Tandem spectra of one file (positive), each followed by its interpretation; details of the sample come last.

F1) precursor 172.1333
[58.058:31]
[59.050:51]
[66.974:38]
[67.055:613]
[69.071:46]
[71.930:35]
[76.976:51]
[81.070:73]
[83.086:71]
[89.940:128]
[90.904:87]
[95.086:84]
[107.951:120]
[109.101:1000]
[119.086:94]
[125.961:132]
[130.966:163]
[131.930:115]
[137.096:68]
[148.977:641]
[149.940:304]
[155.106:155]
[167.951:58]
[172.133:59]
Ion C9H18NO2+, likely [M+NH4]+ of C9H14O2; structure open. Observed at 2.5 min.
Assigned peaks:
59.050 C3H7O+
67.055 C5H7+
69.071 C5H9+
81.070 C6H9+ (loss of C3H9NO2)
83.086 C6H11+ (loss of C3H7NO2)
95.086 C7H11+ (loss of C2H7NO2)
109.101 C8H13+ (loss of CH5NO2)
119.086 C9H11+ (loss of 2 H2O + NH3)
137.096 C9H13O+ (loss of H2O + NH3)
155.106 C9H15O2+ (loss of NH3)
172.133 C9H18NO2+ precursor

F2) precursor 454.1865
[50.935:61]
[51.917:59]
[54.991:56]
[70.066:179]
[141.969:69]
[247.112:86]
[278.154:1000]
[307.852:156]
Ranked ion formulas (unconfirmed): C25H28NO7+ (42% of fragment height). If right, neutral C25H27NO7, [M+H]+. Under C25H28NO7+: assigned ions: 278.154 C19H20NO+, 247.112 C18H15O+, 70.066 C4H8N+. Mass differences fit C6H8O6 to 278.154. Observed at 2.9 min.

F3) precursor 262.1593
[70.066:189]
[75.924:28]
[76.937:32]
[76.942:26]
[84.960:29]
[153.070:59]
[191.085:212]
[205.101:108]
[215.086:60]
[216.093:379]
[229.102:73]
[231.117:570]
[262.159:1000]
[M+H]+ of C19H19N; a weak lead is Norcyclobenzaprine, CNCCC=C1c2ccccc2C=Cc2ccccc21 or something close to it. Class: Dibenzocycloheptenes. Observed at 3.7 min.
Chance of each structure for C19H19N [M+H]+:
Norcyclobenzaprine, CNCCC=C1c2ccccc2C=Cc2ccccc21: 48%
CNCCC=C1C=c2ccccc2=Cc2ccccc21: 10%
CNCC=CC12CC(c3ccccc31)c1ccccc12: 6%
other: 36%
Assigned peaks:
70.066 C4H8N+
153.070 C12H9+
191.085 C15H11+ (loss of C4H9N)
205.101 C16H13+ (loss of C3H7N)
216.093 C17H12+•
231.117 C18H15+ (loss of CH5N)
262.159 C19H20N+ precursor

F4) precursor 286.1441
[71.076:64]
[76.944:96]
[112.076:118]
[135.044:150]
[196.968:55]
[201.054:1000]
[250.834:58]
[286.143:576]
[M+H]+ of C17H19NO3, probably Piperine, O=C(C=CC=Cc1ccc2c(c1)OCO2)N1CCCCC1. Observed at 4.6 min.
Chance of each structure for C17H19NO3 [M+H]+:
Piperine, O=C(C=CC=Cc1ccc2c(c1)OCO2)N1CCCCC1: 89%
other: 11%
Assigned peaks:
112.076 C6H10NO+ (*C(=O)N1CCCCC1)
135.044 C8H7O2+
201.054 C12H9O3+ (*C(=O)C=CC=Cc1ccc2c(c1)OCO2)
286.143 C17H20NO3+ precursor

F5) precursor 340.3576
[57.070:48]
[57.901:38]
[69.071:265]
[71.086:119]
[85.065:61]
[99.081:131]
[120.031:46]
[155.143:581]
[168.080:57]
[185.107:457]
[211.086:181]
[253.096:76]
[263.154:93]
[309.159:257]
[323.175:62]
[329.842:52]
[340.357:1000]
Ion formula probably C22H46NO+. Observed at 5.2 min.
Assigned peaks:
57.070 C4H9+
69.071 C5H9+
71.086 C5H11+
85.065 C5H9O+
99.081 C6H11O+
155.143 C10H19O+
340.357 C22H46NO+ precursor

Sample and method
Source: Homo sapiens
Instrument: Q Exactive
Sample: extract: methanol-water (1:1); treatment: anti-inflammatory diet; clinical group: rheumatoid arthritis; time: visit T1; material: blood plasma; method: C18 reverse phase, ESI positive, Q Exactive
Dataset: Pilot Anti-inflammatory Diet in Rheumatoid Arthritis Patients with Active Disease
